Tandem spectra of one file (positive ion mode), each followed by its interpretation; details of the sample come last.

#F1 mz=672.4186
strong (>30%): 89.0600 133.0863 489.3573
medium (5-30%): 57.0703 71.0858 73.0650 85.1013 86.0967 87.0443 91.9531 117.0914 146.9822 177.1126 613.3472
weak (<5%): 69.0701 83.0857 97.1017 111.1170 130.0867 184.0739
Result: Tentatively the lipid PC 25:1;O (C33H64NO9P, [M+Na]+). Estimated probability 0.64. The spectrum may be mixed. tR 3.9 min. Energy setting: 27.5.
Fragment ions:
57.0703 C4H9+
71.0858 C5H11+
73.0650 C4H9O+
83.0857 C6H11+
85.1013 C6H13+
86.0967 C5H12N+
87.0443 C4H7O2+
97.1017 C7H13+
117.0914 C6H13O2+
130.0867 C6H12NO2+
146.9822 C2H5NaO4P+
613.3472 C30H55NaO9P+ loss of C3H9N

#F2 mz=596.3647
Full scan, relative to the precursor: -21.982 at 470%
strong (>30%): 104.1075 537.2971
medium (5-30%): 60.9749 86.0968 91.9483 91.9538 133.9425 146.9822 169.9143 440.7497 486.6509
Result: Tentatively the lipid LPC 22:3 (C30H56NO7P, [M+Na]+). Estimated probability 0.66. tR 3.9 min. Energy setting: 27.5.
Fragment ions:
86.0968 C5H12N+
104.1075 C5H14NO+
146.9822 C2H5NaO4P+
537.2971 C27H47NaO7P+ loss of C3H9N

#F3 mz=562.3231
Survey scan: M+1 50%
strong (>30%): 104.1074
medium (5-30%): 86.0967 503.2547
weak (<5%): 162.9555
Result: Tentatively the lipid LPC 18:0 (C26H54NO7P, [M+K]+). Estimated probability 0.56. tR 4.0 min. Energy setting: 27.5.
Fragment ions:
86.0967 C5H12N+
104.1074 C5H14NO+
503.2547 C23H45KO7P+ loss of C3H9N

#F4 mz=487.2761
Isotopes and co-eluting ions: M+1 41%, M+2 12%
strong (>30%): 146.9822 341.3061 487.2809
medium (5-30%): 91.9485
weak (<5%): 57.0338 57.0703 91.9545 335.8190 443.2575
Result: Likely formula C23H45O7P ([M+Na]+, ion C23H45NaO7P+). Class: Glycerophospholipids. Estimated probability 0.89. tR 4.0 min. Energy setting: 27.5.
Fragment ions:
57.0703 C4H9+
146.9822 C2H5NaO4P+
341.3061 C21H41O3+ loss of C2H4NaO4P
487.2809 C23H45NaO7P+ (precursor)
Chance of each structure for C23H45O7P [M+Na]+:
19% CCCCCCCCCCCCCCCCCC(=O)OCC(O)COP1(=O)OCCO1 (in silico)
81% other

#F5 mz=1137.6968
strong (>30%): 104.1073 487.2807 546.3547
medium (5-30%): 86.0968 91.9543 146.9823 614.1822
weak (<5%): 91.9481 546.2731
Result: Fragments with one fitting formula: 104.1073 C5H14NO+, 86.0968 C5H12N+. Often a marker: 104.1073 (choline); isomers are possible. No formula scored well. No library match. tR 4.0 min. Energy setting: 27.5.

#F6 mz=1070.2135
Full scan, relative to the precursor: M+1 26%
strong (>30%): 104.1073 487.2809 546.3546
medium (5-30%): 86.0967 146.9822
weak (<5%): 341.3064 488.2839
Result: Fragments with one fitting formula: 104.1073 C5H14NO+, 86.0967 C5H12N+. Often a marker: 104.1073 (choline); isomers are possible. No formula scored well. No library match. tR 4.0 min. Energy setting: 27.5.

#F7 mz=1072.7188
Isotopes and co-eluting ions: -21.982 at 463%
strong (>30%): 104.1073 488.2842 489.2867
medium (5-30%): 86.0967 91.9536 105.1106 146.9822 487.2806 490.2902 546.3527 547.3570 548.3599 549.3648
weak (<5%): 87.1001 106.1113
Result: Fragments with one fitting formula: 104.1073 C5H14NO+, 86.0967 C5H12N+. Often a marker: 104.1073 (choline); isomers are possible. No formula scored well. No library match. tR 4.0 min. Energy setting: 27.5.

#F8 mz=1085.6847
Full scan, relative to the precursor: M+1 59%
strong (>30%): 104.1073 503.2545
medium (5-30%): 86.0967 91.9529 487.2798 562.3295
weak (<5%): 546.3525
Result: Ion formula probably C52H108KN2O14P2+. This ion alone may not settle the call. Estimated probability 0.82. tR 4.0 min. Energy setting: 27.5.
Fragment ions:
86.0967 C5H12N+
104.1073 C5H14NO+

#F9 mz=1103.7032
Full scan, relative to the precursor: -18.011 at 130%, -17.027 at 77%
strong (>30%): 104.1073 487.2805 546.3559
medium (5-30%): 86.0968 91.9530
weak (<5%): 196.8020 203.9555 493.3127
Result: Fragments with one fitting formula: 104.1073 C5H14NO+, 86.0968 C5H12N+. Often a marker: 104.1073 (choline); isomers are possible. No formula scored well. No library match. tR 4.0 min. Energy setting: 27.5.

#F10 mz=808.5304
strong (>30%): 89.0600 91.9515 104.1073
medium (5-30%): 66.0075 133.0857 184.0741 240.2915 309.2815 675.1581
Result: Fragments with one fitting formula: 104.1073 C5H14NO+, 89.0600 C4H9O2+. Often a marker: 104.1073 (choline), 89.0600 (polyethylene glycol unit); isomers are possible. No formula scored well. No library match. The spectrum may be mixed. tR 4.0 min. Energy setting: 27.5.

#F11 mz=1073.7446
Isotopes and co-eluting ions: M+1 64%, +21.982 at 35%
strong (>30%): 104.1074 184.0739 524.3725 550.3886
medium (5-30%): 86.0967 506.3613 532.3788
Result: Fragments with one fitting formula: 104.1074 C5H14NO+, 86.0967 C5H12N+. Often a marker: 104.1074 (choline); isomers are possible. No formula scored well. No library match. tR 4.1 min. Energy setting: 27.5.

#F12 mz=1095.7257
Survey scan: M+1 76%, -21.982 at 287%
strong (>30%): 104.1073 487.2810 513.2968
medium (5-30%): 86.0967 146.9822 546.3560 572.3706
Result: Fragments with one fitting formula: 104.1073 C5H14NO+, 86.0967 C5H12N+. Often a marker: 104.1073 (choline); isomers are possible. No formula scored well. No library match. tR 4.1 min. Energy setting: 27.5.

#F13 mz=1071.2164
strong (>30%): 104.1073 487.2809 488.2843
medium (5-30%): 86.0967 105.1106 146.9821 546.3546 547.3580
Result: Fragments with one fitting formula: 104.1073 C5H14NO+, 86.0967 C5H12N+. Often a marker: 104.1073 (choline); isomers are possible. No formula scored well. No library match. tR 4.1 min. Energy setting: 27.5.

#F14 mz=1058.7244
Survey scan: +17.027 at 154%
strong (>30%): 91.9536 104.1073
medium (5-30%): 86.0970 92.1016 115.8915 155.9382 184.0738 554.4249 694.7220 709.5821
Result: Fragments with one fitting formula: 104.1073 C5H14NO+, 86.0970 C5H12N+. Often a marker: 104.1073 (choline); isomers are possible. No formula scored well. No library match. tR 4.1 min. Energy setting: 27.5.

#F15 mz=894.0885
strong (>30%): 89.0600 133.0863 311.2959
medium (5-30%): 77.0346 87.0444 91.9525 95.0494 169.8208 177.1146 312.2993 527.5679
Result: Fragments with one fitting formula: 89.0600 C4H9O2+, 87.0444 C4H7O2+. Often a marker: 89.0600 (polyethylene glycol unit); isomers are possible. No formula scored well. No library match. The spectrum may be mixed. tR 4.1 min. Energy setting: 27.5.

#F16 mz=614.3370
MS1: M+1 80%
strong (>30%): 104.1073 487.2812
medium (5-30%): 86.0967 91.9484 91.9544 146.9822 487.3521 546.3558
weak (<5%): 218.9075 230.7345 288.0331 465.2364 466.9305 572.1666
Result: Fragments with one fitting formula: 104.1073 C5H14NO+, 86.0967 C5H12N+. Often a marker: 104.1073 (choline); isomers are possible. No formula scored well. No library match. tR 4.1 min. Energy setting: 27.5.

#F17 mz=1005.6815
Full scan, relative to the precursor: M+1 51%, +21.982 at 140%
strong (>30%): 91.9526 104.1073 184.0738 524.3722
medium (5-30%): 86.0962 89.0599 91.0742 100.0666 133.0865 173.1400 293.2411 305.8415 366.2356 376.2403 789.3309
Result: Fragments with one fitting formula: 104.1073 C5H14NO+, 89.0599 C4H9O2+, 86.0962 C5H12N+. Often a marker: 104.1073 (choline), 89.0599 (polyethylene glycol unit); isomers are possible. No formula scored well. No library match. tR 4.1 min. Energy setting: 27.5.

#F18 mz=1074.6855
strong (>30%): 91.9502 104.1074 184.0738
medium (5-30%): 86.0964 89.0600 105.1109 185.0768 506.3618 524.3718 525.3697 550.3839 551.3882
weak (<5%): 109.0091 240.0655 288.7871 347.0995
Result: Fragments with one fitting formula: 104.1074 C5H14NO+, 89.0600 C4H9O2+, 86.0964 C5H12N+. Often a marker: 104.1074 (choline); isomers are possible. No formula scored well. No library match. tR 4.1 min. Energy setting: 27.5.

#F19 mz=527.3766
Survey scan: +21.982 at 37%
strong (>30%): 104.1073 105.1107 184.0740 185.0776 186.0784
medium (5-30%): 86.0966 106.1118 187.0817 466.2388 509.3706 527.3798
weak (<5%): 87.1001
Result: Precursor loses H2O to 509.3706. Fragments with one fitting formula: 104.1073 C5H14NO+, 86.0966 C5H12N+. Often a marker: 104.1073 (choline); isomers are possible. No formula scored well. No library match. tR 4.2 min. Energy setting: 27.5.

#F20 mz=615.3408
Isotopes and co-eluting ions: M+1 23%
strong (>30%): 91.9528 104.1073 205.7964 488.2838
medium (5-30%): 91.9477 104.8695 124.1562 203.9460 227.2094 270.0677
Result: Ion formula probably C30H57KO8P+. This ion alone may not settle the call. Much of the strong signal is not assigned to this ion. tR 4.3 min. Energy setting: 27.5.

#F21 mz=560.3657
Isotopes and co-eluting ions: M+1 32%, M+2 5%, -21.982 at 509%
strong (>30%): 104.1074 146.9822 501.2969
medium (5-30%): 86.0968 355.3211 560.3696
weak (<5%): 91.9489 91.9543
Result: Probably LPC 19:0, C27H56NO7P, as [M+Na]+. Estimated probability 0.88. tR 4.3 min. Energy setting: 27.5.
Fragment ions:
86.0968 C5H12N+
104.1074 C5H14NO+
146.9822 C2H5NaO4P+
355.3211 C22H43O3+
501.2969 C24H47NaO7P+ loss of C3H9N
560.3696 C27H56NNaO7P+ (precursor)

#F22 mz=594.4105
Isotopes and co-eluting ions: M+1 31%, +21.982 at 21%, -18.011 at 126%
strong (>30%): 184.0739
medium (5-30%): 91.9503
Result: Likely formula C30H60NO8P ([M+H]+, ion C30H61NO8P+). Class: Glycerophospholipids. A better scan would help confirm this. Estimated probability 0.87. tR 4.3 min. Energy setting: 27.5.
Fragment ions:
184.0739 C5H15NO4P+

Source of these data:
MS platform: Thermo Q Exactive Orbitrap
Run type: pooled QC
Sample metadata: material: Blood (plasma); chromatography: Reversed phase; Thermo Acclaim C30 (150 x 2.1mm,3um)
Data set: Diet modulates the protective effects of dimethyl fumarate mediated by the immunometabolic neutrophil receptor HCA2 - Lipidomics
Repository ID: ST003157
